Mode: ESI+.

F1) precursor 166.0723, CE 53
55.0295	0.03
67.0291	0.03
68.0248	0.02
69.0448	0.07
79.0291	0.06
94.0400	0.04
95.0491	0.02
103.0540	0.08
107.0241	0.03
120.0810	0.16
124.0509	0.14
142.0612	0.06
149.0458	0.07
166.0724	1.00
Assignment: The ion is C6H8N5O+. Estimated probability 1.00. Elutes at 6.4 min.
Peaks: 55.0295: C2H3N2+; 67.0291: C3H3N2+ (C3H5N3O lost); 69.0448: C3H5N2+ (C3H3N3O lost); 79.0291: C4H3N2+ (C2H5N3O lost); 94.0400: C4H4N3+ (C2H4N2O lost); 107.0241: C5H3N2O+ (CH5N3 lost); 124.0509: C5H6N3O+ (CH2N2 lost); 149.0458: C6H5N4O+ (NH3 lost); 166.0724: C6H8N5O+ precursor

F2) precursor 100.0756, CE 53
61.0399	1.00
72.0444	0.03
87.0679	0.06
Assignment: Ion formula probably C5H10NO+. Some main peaks are unassigned, so the spectrum may be mixed. Elutes at 6.4 min.

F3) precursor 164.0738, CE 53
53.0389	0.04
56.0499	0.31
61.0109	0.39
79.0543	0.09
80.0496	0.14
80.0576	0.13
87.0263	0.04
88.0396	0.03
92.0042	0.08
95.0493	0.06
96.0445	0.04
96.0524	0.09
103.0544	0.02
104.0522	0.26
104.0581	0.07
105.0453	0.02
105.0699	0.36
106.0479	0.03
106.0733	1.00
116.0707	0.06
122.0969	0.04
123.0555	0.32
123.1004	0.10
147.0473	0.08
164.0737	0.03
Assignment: Mass differences fit C2H4O2 to 104.0522. Low-mass fragments fit 116.0707 C5H10NO2+, 56.0499 C3H6N+. Elutes at 6.4 min.

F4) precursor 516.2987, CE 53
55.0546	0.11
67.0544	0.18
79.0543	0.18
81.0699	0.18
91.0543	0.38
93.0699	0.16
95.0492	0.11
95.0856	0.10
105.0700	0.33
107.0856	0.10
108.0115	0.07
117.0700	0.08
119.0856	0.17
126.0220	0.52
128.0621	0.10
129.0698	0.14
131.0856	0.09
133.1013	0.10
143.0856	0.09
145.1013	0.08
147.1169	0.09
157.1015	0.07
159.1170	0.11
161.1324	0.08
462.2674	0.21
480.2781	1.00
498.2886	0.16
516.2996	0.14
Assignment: Tentatively taurohyocholic acid, CC(CCC(=O)NCCS(=O)(=O)O)C1CCC2C3C(O)C(O)C4CC(O)CCC4(C)C3CCC12C or a related isomer (C26H45NO7S, [M+H]+). Estimated probability 0.61. Elutes at 6.4 min.
Peaks: 55.0546: C4H7+; 67.0544: C5H7+; 79.0543: C6H7+; 81.0699: C6H9+; 91.0543: C7H7+; 93.0699: C7H9+; 95.0492: C6H7O+; 95.0856: C7H11+; 105.0700: C8H9+; 107.0856: C8H11+; 108.0115: C2H6NO2S+; 117.0700: C9H9+; 119.0856: C9H11+; 126.0220: C2H8NO3S+; 128.0621: C10H8+•; 129.0698: C10H9+; 131.0856: C10H11+; 133.1013: C10H13+; 143.0856: C11H11+; 145.1013: C11H13+; 147.1169: C11H15+; 157.1015: C12H13+; 159.1170: C12H15+; 161.1324: C12H17+; 462.2674: C26H40NO4S+ (3 H2O lost); 480.2781: C26H42NO5S+ (2 H2O lost); 498.2886: C26H44NO6S+ (H2O lost); 516.2996: C26H46NO7S+ precursor

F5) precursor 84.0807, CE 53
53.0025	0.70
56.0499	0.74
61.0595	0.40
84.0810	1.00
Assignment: Likely formula C5H9N ([M+H]+, ion C5H10N+). The spectrum may be mixed. Elutes at 6.4 min.

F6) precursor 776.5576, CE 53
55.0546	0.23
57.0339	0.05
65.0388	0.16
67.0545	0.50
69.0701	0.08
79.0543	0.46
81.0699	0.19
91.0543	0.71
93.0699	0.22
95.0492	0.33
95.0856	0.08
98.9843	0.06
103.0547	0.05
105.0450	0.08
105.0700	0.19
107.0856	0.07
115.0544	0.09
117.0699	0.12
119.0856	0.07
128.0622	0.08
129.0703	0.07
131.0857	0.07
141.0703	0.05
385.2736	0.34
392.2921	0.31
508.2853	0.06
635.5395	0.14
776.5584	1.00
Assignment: Ion formula probably C45H79NO7P+. Estimated probability 0.59. Elutes at 6.4 min.
Peaks: 55.0546: C4H7+; 57.0339: C3H5O+; 65.0388: C5H5+; 67.0545: C5H7+; 69.0701: C5H9+; 79.0543: C6H7+; 81.0699: C6H9+; 91.0543: C7H7+; 93.0699: C7H9+; 95.0492: C6H7O+; 95.0856: C7H11+; 98.9843: H4O4P+; 103.0547: C8H7+; 105.0700: C8H9+; 107.0856: C8H11+; 115.0544: C9H7+; 117.0699: C9H9+; 119.0856: C9H11+; 129.0703: C10H9+; 131.0857: C10H11+; 141.0703: C11H9+; 385.2736: C25H37O3+; 392.2921: C20H43NO4P+; 635.5395: C43H71O3+; 776.5584: C45H79NO7P+ precursor

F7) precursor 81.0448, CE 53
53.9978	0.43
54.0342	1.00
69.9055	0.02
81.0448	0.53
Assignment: Likely formula C4H4N2 ([M+H]+, ion C4H5N2+). Estimated probability 0.85. Elutes at 6.5 min.
Peaks: 54.0342: C3H4N+ (HCN lost); 81.0448: C4H5N2+ precursor
Structure candidates for C4H4N2 [M+H]+, most likely first: Pyrimidine, c1cncnc1 0.37; Pyrazine, c1cnccn1 0.15; Pyridazine, c1ccnnc1 0.07; other 0.41

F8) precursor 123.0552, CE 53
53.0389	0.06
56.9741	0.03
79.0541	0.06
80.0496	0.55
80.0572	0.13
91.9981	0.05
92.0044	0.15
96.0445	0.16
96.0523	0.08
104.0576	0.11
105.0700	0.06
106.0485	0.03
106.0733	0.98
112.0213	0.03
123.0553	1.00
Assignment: The ion is C6H7N2O+. The spectrum may be mixed. Elutes at 6.5 min.

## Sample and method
Mass spectrometer: Thermo Q Exactive Orbitrap
Preparation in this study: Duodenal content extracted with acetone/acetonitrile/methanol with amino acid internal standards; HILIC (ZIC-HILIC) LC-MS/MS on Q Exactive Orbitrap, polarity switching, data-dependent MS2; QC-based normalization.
Run type: pooled QC
This injection: material: Duodenum; treatment group: Quality Control; chromatography: HILIC; Merck SeQuant ZIC-HILIC (150 x 2.1 mm, 5 µm); sample source: Quality Control
Study: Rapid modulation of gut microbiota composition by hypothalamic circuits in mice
